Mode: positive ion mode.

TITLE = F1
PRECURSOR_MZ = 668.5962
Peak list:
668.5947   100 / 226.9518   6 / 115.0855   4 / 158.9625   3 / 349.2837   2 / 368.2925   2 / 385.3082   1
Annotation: The ion is C42H79NNaO3+. This ion alone may not settle the call. RT 782 s.

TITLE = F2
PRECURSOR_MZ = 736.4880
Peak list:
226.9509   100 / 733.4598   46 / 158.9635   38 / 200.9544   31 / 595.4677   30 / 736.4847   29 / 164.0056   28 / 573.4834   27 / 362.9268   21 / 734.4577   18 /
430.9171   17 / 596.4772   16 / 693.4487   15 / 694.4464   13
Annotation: The ion is C39H72NNaO8P+. This scan alone may not settle the call. Some main peaks are unassigned, so the spectrum may be mixed. RT 789 s.

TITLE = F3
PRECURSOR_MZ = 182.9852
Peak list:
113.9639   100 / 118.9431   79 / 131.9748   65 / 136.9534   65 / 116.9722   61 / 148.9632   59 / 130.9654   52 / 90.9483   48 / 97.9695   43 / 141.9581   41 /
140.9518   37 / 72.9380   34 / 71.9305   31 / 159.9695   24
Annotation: Likely inorganic or metal-containing ion. Confidence 0.80. RT 799 s.

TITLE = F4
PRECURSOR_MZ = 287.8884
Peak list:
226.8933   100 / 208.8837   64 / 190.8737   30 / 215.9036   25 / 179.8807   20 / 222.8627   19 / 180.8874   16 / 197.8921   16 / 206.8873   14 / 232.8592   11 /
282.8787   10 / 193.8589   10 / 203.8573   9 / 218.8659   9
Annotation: Likely inorganic or metal-containing ion. Confidence 0.80. RT 802 s.

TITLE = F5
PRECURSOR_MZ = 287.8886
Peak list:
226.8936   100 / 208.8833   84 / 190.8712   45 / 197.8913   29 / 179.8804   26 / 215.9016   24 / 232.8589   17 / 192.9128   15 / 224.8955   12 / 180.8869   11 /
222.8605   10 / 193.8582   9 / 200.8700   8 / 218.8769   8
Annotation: Likely inorganic or metal-containing ion. Confidence 0.80. RT 803 s.

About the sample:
Source given for the study: food metagenome
Instrument: maXis
Preparation in this study: Ethanol-water (19:1) extraction using FoodOmics protocol; sulfadimethoxine internal standard; C18 reverse-phase UHPLC; Bruker maXis Impact HD, ESI positive, MS and MS/MS.
Sample metadata: strain: Empire brand, raised without antibiotics; material: ground meat; method: C18 RP-UHPLC, positive ESI, maXis Impact; extract: ethanol-water (19:1)
Study: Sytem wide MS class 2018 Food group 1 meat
Tags: meat, food, GFOP
Repository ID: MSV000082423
